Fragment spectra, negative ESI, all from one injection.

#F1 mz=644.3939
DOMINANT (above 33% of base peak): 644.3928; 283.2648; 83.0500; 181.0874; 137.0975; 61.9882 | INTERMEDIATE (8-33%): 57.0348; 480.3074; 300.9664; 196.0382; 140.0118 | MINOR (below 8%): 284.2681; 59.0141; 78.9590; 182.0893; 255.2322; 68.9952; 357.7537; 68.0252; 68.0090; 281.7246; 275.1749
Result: Low-mass fragments fit 137.0975 C9H13O-, 83.0500 C5H7O-, 59.0141 C2H3O2-, 57.0348 C3H5O-. No confident formula. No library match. tR 405 s. CE 28.

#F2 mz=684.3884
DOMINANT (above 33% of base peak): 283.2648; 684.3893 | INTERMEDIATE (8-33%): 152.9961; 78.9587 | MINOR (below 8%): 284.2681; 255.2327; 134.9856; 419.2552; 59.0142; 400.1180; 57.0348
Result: No confident formula. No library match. tR 392 s. CE 28.

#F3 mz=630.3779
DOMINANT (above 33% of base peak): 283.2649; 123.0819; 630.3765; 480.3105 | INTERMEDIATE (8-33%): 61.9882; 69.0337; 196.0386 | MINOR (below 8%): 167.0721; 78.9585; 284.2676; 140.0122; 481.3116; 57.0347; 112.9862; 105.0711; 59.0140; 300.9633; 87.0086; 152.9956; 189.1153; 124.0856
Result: Low-mass fragments fit 167.0721 C9H11O3-, 123.0819 C8H11O-. No confident formula. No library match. tR 398 s. CE 28.

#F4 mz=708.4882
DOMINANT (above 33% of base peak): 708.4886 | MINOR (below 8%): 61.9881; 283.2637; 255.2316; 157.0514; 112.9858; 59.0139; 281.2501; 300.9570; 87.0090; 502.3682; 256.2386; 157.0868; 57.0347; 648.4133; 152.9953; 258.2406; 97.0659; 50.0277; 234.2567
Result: Low-mass fragments fit 97.0659 C6H9O-, 87.0090 C3H3O3-, 59.0139 C2H3O2-, 57.0347 C3H5O-. No confident formula. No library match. tR 404 s. CE 28.

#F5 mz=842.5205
DOMINANT (above 33% of base peak): 782.4995 [C42H73NO10P- (C2H4O2 lost)]; 255.2334 [C16H31O2-] | INTERMEDIATE (8-33%): 783.5029; 319.1921 [C19H27O4-]; 78.9588 [O3P-]; 61.9881; 283.2659 | MINOR (below 8%): 168.0433 [C4H11NO4P-]; 193.1242 [C12H17O2-]; 300.9640; 256.2361; 480.3084 [C23H47NO7P-]; 152.9957 [C3H6O5P-]; 224.0685; 281.2475; 147.1183 [C11H15-]; 140.0118 [C2H7NO4P-]; 59.0140; 257.1910; 86.9446; 199.1501; 205.1235
Result: Tentative composition C44H77NO12P-. tR 396 s. CE 28.

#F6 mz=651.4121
DOMINANT (above 33% of base peak): 72.9925 [C2HO3-] | INTERMEDIATE (8-33%): 255.2332 [C16H31O2-]; 245.1034 [C11H17O6-]; 279.2337 [C18H31O2-] | MINOR (below 8%): 283.2648 [C18H35O2-]; 59.0142 [C2H3O2-]; 57.0349 [C3H5O-]; 171.1032 [C9H15O3-]; 139.0404; 152.9960; 87.0088; 97.0661; 217.1089; 95.0505; 199.0991; 113.0614; 73.0289; 78.9587; 99.0455; 213.2007; 101.0250; 497.3161
Result: Tentative composition C36H59O10-. tR 392 s. CE 28.

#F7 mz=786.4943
DOMINANT (above 33% of base peak): 786.4933 [C41H73NO11P- precursor]; 255.2332 [C16H31O2-]; 293.1760 [C17H25O4-]; 281.2484 [C18H33O2-]; 325.2024 [C18H29O5-] | INTERMEDIATE (8-33%): 61.9882; 249.1861 [C16H25O2-]; 351.2168 [C20H31O5-]; 78.9588 [O3P-]; 140.0119 [C2H7NO4P-]; 196.0379 [C5H11NO5P-]; 279.2325 [C18H31O2-] | MINOR (below 8%): 256.2363; 283.2641 [C18H35O2-]; 452.2767; 281.2141; 280.2381; 59.0140 [C2H3O2-]; 315.1972 [C20H27O3-]; 300.9560; 57.0347 [C3H5O-]; 69.0336
Result: Tentative composition C41H73NO11P-. tR 415 s. CE 28.

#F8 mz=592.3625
DOMINANT (above 33% of base peak): 129.0561 [C6H9O3-]; 283.2648 [C18H35O2-]; 592.3631 [C29H55NO9P- precursor] | INTERMEDIATE (8-33%): 480.3106 [C23H47NO7P-] | MINOR (below 8%): 196.0385 [C5H11NO5P-]; 111.0455 [C6H7O2-]; 61.9881; 140.0118 [C2H7NO4P-]; 83.0500 [C5H7O-]; 284.2686; 85.0658; 78.9589; 57.0349; 112.9861; 127.0406; 255.2333
Result: Tentatively the lipid PE 24:1;O (C29H56NO9P, [M-H]-). tR 396 s. CE 28.

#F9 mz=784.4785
DOMINANT (above 33% of base peak): 255.2334 [C16H31O2-]; 784.4777 [C41H71NO11P- precursor] | INTERMEDIATE (8-33%): 61.9882; 349.2018 [C20H29O5-]; 78.9587 [O3P-]; 196.0387 [C5H11NO5P-]; 269.1905 [C19H25O-]; 140.0120 [C2H7NO4P-]; 256.2356; 187.1125 [C13H15O-] | MINOR (below 8%): 83.0499 [C5H7O-]; 155.1080 [C9H15O2-]; 331.1921 [C20H27O4-]; 57.0347 [C3H5O-]; 283.2663; 152.9960 [C3H6O5P-]; 129.0564 [C6H9O3-]; 452.2824; 84.0216; 81.0340 [C5H5O-]; 203.1428; 300.9624
Result: Tentative composition C41H71NO11P-. tR 406 s. CE 28.

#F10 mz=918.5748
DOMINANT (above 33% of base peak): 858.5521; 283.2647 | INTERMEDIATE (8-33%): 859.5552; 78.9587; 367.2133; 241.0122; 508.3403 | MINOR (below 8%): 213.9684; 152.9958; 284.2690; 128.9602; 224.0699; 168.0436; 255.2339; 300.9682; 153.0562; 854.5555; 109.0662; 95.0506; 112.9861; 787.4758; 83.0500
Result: Losses from the precursor: C2H4O2 to 858.5521. Low-mass fragments fit 153.0562 C8H9O3-. No confident formula. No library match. tR 418 s. CE 28.

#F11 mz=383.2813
DOMINANT (above 33% of base peak): 255.2334 [C16H31O2-] | INTERMEDIATE (8-33%): 97.0297 [C5H5O2-] | MINOR (below 8%): 212.8957; 256.2374; 127.0405 [C6H7O3-]; 83.0501; 321.3174; 300.9716; 365.3086; 309.2812
Result: Tentative composition C22H39O5-. tR 397 s. CE 28.

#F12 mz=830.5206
DOMINANT (above 33% of base peak): 283.2647 [C18H35O2-]; 830.5169 [C43H77NO12P- precursor] | INTERMEDIATE (8-33%): 255.2333 [C16H31O2-]; 61.9881; 78.9586 [O3P-]; 319.2277 [C20H31O3-]; 279.2347; 213.0302; 140.0119 [C2H7NO4P-]; 281.2484 [C18H33O2-]; 196.0379 [C5H11NO5P-]; 284.2674; 367.2118 [C20H31O6-]; 300.9659; 152.9957 [C3H6O5P-]; 796.5036; 83.0500 [C5H7O-] | MINOR (below 8%): 59.0141 [C2H3O2-]; 480.3090 [C23H47NO7P-]; 784.5054; 137.0970 [C9H13O-]; 331.1892 [C13H32O7P-]
Result: Tentative composition C43H77NO12P-. tR 409 s. CE 28.

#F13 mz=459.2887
DOMINANT (above 33% of base peak): 255.2333 [C16H31O2-]; 423.3853 | INTERMEDIATE (8-33%): 149.0611 [C9H9O2-]; 125.0611 [C7H9O2-]; 345.2823; 59.0140 [C2H3O2-]; 300.9808 | MINOR (below 8%): 87.0088 [C3H3O3-]; 57.0347 [C3H5O-]; 107.0507 [C7H7O-]; 99.0456 [C5H7O2-]; 167.0720 [C9H11O3-]; 97.0661 [C6H9O-]; 387.2904 [C25H39O3- (H5ClO2 lost)]; 256.2379; 151.0404; 61.9882; 405.3036; 375.2940; 364.9038; 277.0292; 99.9648
Result: Tentative composition C25H44ClO5-. This ion alone may not settle the call. tR 420 s. CE 28.

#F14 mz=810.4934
DOMINANT (above 33% of base peak): 810.4931 [C43H73NO11P- precursor]; 255.2333 [C16H31O2-] | INTERMEDIATE (8-33%): 375.2185 [C22H31O5-]; 140.0123 [C2H7NO4P-]; 78.9587 [O3P-]; 196.0382 [C5H11NO5P-] | MINOR (below 8%): 256.2364; 281.2491 [C18H33O2-]; 452.2781 [C21H43NO7P-]; 283.2645 [C18H35O2-]; 193.1236 [C12H17O2-]; 97.0660 [C6H9O-]; 59.0141 [C2H3O2-]; 69.0338 [C4H5O-]; 95.0507 [C6H7O-]; 152.9966 [C3H6O5P-]; 83.0501 [C5H7O-]; 123.0819 [C8H11O-]; 109.0661; 300.9529; 279.2336; 90.0548
Result: Tentatively the lipid PE 38:6;O3 (C43H74NO11P, [M-H]-). tR 392 s. CE 28.

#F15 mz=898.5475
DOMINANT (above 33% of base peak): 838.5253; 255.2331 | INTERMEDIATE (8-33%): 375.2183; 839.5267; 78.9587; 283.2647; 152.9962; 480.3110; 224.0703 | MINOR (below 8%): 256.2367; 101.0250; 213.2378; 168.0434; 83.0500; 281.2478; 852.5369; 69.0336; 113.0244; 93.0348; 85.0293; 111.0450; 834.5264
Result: Losses from the precursor: C2H4O2 to 838.5253. Low-mass fragments fit 101.0250 C4H5O3-, 83.0500 C5H7O-. No confident formula. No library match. tR 413 s. CE 28.

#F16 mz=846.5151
DOMINANT (above 33% of base peak): 846.5133 [C43H77NO13P- precursor]; 283.2646 [C18H35O2-] | INTERMEDIATE (8-33%): 78.9589 [O3P-]; 255.2331 [C16H31O2-]; 786.5130; 61.9882; 196.0379 [C5H11NO5P-]; 109.0663 [C7H9O-]; 152.9960 [C3H6O5P-]; 140.0120 [C2H7NO4P-] | MINOR (below 8%): 83.0498 [C5H7O-]; 111.0454 [C6H7O2-]; 99.0455 [C5H7O2-]; 284.2681; 480.3126; 95.0505 [C6H7O-]; 81.0341 [C5H5O-]; 59.0141 [C2H3O2-]; 267.2324 [C17H31O2-]; 828.4938; 311.2230 [C18H31O4-]; 281.2474
Result: Tentative composition C43H77NO13P-. This ion alone may not settle the call. tR 399 s. CE 28.

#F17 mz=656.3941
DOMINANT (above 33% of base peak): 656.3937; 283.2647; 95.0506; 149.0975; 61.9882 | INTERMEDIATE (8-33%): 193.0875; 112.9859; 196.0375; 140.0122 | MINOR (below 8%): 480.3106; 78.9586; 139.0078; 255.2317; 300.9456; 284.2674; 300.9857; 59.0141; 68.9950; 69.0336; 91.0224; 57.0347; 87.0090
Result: Low-mass fragments fit 149.0975 C10H13O-, 95.0506 C6H7O-, 59.0141 C2H3O2-. No confident formula. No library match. tR 407 s. CE 28.

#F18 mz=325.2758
DOMINANT (above 33% of base peak): 325.2758 [C20H37O3- precursor]; 59.0141 [C2H3O2-] | INTERMEDIATE (8-33%): 279.2335 [C18H31O2- (C2H6O lost)] | MINOR (below 8%): 57.0348; 281.2141; 281.2490; 87.0092; 216.9534
Result: Tentatively the lipid FA 20:1;O (C20H38O3, [M-H]-). tR 405 s. CE 28.

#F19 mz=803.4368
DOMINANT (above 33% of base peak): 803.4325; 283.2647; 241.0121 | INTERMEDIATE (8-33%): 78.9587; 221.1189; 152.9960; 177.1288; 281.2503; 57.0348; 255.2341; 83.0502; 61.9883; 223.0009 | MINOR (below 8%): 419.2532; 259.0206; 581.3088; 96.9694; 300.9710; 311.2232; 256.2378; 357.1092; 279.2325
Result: Low-mass fragments fit 83.0502 C5H7O-, 57.0348 C3H5O-. No confident formula. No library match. tR 394 s. CE 28.

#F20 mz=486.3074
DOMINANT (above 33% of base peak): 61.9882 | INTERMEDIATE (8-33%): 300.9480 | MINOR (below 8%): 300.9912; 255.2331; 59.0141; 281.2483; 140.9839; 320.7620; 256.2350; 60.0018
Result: Candidate ion formulas, none certain: C25H44NO8- 0.85. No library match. tR 412 s. CE 28.

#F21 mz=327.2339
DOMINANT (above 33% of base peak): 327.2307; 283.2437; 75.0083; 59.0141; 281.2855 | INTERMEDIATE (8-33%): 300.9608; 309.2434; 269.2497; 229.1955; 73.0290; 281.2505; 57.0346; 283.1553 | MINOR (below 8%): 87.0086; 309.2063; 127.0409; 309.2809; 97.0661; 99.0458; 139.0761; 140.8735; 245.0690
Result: Losses from the precursor: CO2 to 283.2437. Low-mass fragments fit 99.0458 C5H7O2-, 97.0661 C6H9O-, 87.0086 C3H3O3-, 75.0083 C2H3O3-, 73.0290 C3H5O2-, 59.0141 C2H3O2-, 57.0346 C3H5O-. No confident formula. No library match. The spectrum may be mixed. tR 404 s. CE 28.

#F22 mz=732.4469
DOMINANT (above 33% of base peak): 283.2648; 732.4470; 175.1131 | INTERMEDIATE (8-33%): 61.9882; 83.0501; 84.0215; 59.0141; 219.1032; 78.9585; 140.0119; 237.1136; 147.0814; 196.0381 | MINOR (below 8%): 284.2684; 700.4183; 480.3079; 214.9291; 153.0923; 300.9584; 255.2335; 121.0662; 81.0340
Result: Low-mass fragments fit 83.0501 C5H7O-, 59.0141 C2H3O2-. No confident formula. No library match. tR 405 s. CE 28.

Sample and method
Species: Mus musculus
Instrument: Thermo Q Exactive HF hybrid Orbitrap
Study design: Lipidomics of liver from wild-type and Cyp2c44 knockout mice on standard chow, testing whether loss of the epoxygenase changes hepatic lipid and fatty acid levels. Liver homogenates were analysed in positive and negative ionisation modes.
Medium: standard chow diet
Material: liver
Project: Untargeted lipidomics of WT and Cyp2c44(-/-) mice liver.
